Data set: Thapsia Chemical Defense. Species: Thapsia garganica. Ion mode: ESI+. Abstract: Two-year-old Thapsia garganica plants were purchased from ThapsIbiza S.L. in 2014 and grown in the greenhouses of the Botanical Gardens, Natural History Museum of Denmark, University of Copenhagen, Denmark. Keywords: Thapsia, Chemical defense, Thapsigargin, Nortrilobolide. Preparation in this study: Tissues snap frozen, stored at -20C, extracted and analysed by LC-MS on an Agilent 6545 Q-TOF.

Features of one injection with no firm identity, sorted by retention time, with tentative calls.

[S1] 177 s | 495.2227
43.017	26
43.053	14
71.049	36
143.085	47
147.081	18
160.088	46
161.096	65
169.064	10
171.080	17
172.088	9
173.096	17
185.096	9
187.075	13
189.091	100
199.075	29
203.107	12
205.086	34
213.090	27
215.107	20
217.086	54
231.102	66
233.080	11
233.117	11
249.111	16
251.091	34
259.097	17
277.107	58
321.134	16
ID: Low-mass fragments fit 143.085 C11H11+, 43.053 C3H7+, 43.017 C2H3O+. Ranked ion formulas (unconfirmed): C25H35O10+ 0.33.

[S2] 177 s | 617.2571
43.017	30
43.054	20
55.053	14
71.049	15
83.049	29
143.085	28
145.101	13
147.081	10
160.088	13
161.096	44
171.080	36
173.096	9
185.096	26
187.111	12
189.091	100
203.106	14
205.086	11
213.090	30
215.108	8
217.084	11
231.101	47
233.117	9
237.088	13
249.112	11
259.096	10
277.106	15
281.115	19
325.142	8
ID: Tentatively CC=C(C)C(=O)OC1C(C)=C2C(C1OC(=O)CCC)C(C)(OC(C)=O)CC(OC(=O)CCC)C1(O)C2OC(=O)C1(C)O (C30H42O12, [M+Na]+). A better scan would help confirm this. Confidence 0.66.
Chance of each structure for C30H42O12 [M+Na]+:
- CC=C(C)C(=O)OC1C(C)=C2C(C1OC(=O)CCC)C(C)(OC(C)=O)CC(OC(=O)CCC)C1(O)C2OC(=O)C1(C)O: 66%
- other: 34%

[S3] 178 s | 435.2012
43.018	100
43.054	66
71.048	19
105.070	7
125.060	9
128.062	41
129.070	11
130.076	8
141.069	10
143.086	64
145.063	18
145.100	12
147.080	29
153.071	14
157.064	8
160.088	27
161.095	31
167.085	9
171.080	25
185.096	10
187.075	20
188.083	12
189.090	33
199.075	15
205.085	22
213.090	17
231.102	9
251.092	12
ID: Fragments: 43.054 C3H7+, 43.018 C2H3O+. Best ion formula, uncertain: C23H31O8+. Confidence 0.56.

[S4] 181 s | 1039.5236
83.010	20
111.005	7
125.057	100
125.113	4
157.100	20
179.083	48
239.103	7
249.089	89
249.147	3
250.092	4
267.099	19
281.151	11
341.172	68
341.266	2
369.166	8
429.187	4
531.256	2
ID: Fragments: 267.099 C15H16NaO3+, 239.103 C14H16NaO2+, 157.100 C12H13+, 125.057 C5H10NaO2+, 111.005 C3H4NaO3+, 83.010 C2H4NaO2+. Best ion formula, uncertain: C54H80NaO18+. Confidence 0.71.

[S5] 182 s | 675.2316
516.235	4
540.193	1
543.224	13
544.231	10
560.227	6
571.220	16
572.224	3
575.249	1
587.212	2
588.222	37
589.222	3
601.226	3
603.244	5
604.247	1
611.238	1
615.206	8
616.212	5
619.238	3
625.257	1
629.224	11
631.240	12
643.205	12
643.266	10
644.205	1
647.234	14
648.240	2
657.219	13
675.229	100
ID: Precursor loses H2O to 657.219, CO to 647.234, CH4O to 643.205, CO2 to 631.240. Ranked ion formulas (unconfirmed): C33H39O15+ 0.63. The first would be C33H38O15 as [M+H]+.

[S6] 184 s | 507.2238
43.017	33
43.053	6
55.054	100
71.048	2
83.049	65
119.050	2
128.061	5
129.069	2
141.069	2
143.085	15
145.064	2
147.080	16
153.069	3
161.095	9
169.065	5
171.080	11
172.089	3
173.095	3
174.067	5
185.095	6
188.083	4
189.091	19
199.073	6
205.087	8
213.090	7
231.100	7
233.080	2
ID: Peaks explained: 83.049 C5H7O+, 55.054 C4H7+. Best ion formula, uncertain: C26H35O10+. Confidence 0.59.

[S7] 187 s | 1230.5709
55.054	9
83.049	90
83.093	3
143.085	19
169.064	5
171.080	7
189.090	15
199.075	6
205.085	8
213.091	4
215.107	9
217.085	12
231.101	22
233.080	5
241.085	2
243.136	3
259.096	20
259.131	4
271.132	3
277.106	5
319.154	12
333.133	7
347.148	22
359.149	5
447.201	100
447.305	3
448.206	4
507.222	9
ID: Best ion formula, uncertain: C62H88NO24+. This ion alone may not settle the call. Confidence 0.73.

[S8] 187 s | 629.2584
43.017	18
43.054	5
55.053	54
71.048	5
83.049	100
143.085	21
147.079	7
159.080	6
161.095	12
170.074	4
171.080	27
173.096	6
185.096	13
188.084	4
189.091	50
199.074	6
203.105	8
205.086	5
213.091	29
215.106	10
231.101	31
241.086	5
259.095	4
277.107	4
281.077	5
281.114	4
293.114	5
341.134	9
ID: Best ion formula, uncertain: C31H42NaO12+. A better scan would help confirm this. Confidence 0.79.

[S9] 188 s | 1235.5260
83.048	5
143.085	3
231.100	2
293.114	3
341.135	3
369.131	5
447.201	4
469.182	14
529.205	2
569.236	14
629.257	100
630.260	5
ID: Best ion formula, uncertain: C62H84NaO24+. Some main peaks are unassigned, so the spectrum may be mixed.

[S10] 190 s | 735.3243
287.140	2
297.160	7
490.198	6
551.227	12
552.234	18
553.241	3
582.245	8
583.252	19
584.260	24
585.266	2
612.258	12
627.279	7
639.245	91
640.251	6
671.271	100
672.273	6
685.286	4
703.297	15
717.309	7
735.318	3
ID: Precursor loses CH4O to 703.297. Ranked ion formulas (unconfirmed): C39H51N4O6S2+ 0.25.

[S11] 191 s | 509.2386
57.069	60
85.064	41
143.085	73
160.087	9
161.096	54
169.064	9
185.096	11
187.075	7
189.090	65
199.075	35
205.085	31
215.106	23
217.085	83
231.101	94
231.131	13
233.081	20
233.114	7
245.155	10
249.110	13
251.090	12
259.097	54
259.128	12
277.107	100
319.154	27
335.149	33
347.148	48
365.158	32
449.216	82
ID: Precursor loses C2H4O2 to 449.216. Assigned ions: 277.107 C15H17O5+, 231.101 C14H15O3+, 217.085 C13H13O3+. Best ion formula, uncertain: C26H37O10+. Confidence 0.77.

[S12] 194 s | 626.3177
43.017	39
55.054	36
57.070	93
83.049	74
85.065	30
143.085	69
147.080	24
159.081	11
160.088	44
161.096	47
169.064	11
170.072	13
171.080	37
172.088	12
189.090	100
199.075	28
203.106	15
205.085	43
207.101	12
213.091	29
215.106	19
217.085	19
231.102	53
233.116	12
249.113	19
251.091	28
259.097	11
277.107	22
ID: Fragment formulas: 189.090 C12H13O2+, 143.085 C11H11+, 83.049 C5H7O+, 57.070 C4H9+. Tentatively CC=C(C)C(=O)OC1C(C)=C2C(C1OC(=O)CCCC)C(C)(OC(C)=O)CC(OC(=O)CCC)C1(O)C2OC(=O)C1(C)O or a related isomer (C31H44O12, [M+NH4]+). Confidence 0.51.
Chance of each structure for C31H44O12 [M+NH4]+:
- CC=C(C)C(=O)OC1C(C)=C2C(C1OC(=O)CC(C)C)C(C)(OC(C)=O)CC(OC(=O)CCC)C1(O)C2OC(=O)C1(C)O: 17%
- CC=C(C)C(=O)OC1C(C)=C2C(C1OC(=O)CCCC)C(C)(OC(C)=O)CC(OC(=O)CCC)C1(O)C2OC(=O)C1(C)O: 6%
- other: 77%

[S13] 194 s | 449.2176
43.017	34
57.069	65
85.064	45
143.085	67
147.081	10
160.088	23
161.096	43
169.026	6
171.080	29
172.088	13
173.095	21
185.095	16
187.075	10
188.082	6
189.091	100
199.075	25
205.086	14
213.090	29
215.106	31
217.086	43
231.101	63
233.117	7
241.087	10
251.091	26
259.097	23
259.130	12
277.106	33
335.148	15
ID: Reads as calcium adduct ion (CaC18H37N2O8+). Confidence 0.61.

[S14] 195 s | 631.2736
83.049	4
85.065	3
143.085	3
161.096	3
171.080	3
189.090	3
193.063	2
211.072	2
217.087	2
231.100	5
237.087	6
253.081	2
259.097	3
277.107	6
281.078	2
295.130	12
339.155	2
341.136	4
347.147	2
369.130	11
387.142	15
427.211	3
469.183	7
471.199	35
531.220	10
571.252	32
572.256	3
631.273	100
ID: Precursor loses C2H4O2 to 571.252. Main product ions: 469.183 C24H30NaO8+, 237.087 C14H14NaO2+. Tentatively CC=C(C)C(=O)OC1C(C)=C2C(C1OC(=O)CC(C)C)C(C)(OC(C)=O)CC(OC(=O)CCC)C1(O)C2OC(=O)C1(C)O or a related isomer (C31H44O12, [M+Na]+). Likely class: Carboxylic acids and derivatives. Confidence 0.51.
Chance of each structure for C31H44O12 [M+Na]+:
- CC=C(C)C(=O)OC1C(C)=C2C(C1OC(=O)CC(C)C)C(C)(OC(C)=O)CC(OC(=O)CCC)C1(O)C2OC(=O)C1(C)O: 13%
- CC=C(C)C(=O)OC1C(C)=C2C(C1OC(=O)CCCC)C(C)(OC(C)=O)CC(OC(=O)CCC)C1(O)C2OC(=O)C1(C)O: 7%
- CC=C(C)C(=O)OC1C(C)=C2C(C1OC(=O)CCC)C(C)(OC(C)=O)CC(OC(=O)C(C)CC)C1(O)C2OC(=O)C1(C)O (in silico): 5%
- other: 75%

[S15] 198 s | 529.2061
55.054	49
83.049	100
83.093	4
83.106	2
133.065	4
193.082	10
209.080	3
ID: Peaks explained: 193.082 C9H14NaO3+, 83.049 C5H7O+, 55.054 C4H7+. Tentatively Neohelmanthicin A, CC=C(C)C(=O)OC(c1cc(OC)c2c(c1)OCO2)C(C)OC(=O)C(C)(O)C(C)OC(=O)C(C)=CC (C26H34O10, [M+Na]+). Confidence 0.60.
Chance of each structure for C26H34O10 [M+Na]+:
- Neohelmanthicin A, CC=C(C)C(=O)OC(c1cc(OC)c2c(c1)OCO2)C(C)OC(=O)C(C)(O)C(C)OC(=O)C(C)=CC: 60%
- other: 40%

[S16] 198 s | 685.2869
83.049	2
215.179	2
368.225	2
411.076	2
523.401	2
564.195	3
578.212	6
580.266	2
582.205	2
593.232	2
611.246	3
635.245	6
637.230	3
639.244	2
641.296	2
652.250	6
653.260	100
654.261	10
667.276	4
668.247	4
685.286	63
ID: Precursor loses CH4O to 653.260. Best ion formula, uncertain: C37H41N4O9+. The call may need more than this one scan. Confidence 0.55.

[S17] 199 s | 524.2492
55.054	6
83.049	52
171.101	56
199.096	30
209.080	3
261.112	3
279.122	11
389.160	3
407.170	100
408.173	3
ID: Main product ions: 407.170 C21H27O8+, 171.101 C9H15O3+. Tentatively Neohelmanthicin A, CC=C(C)C(=O)OC(c1cc(OC)c2c(c1)OCO2)C(C)OC(=O)C(C)(O)C(C)OC(=O)C(C)=CC (C26H34O10, [M+NH4]+). Likely class: Benzodioxoles. Confidence 0.53.
Chance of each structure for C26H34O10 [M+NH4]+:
- Neohelmanthicin A, CC=C(C)C(=O)OC(c1cc(OC)c2c(c1)OCO2)C(C)OC(=O)C(C)(O)C(C)OC(=O)C(C)=CC: 53%
- CC=C(C)C(=O)OC(c1cc(OC)c2c(c1)OCO2)C(C)OC(=O)C(C)(OC(=O)C(C)=CC)C(C)O: 4%
- other: 43%

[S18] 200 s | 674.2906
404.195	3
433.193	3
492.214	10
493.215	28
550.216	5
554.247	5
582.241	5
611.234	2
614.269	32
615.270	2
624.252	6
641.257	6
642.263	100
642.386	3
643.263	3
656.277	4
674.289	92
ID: Precursor loses CH4O to 642.263, C2H4O2 to 614.269. C36H41N4O9+; most likely C36H40N4O9 as [M+H]+. No structure assigned. What was isolated is the M+1 isotope of that ion. Confidence 0.84.

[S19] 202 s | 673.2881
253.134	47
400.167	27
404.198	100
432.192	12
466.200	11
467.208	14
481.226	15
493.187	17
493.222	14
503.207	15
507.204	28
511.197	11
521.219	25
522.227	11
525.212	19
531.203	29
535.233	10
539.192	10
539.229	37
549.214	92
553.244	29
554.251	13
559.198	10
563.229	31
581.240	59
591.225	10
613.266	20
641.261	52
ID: Precursor loses CH4O to 641.261, C2H4O2 to 613.266, C6H12O6 to 493.222. Fragment formulas: 641.261 C35H37N4O8+, 581.240 C33H33N4O6+. C36H41N4O9+; most likely C36H40N4O9 as [M+H]+. No structure assigned. Confidence 0.81.
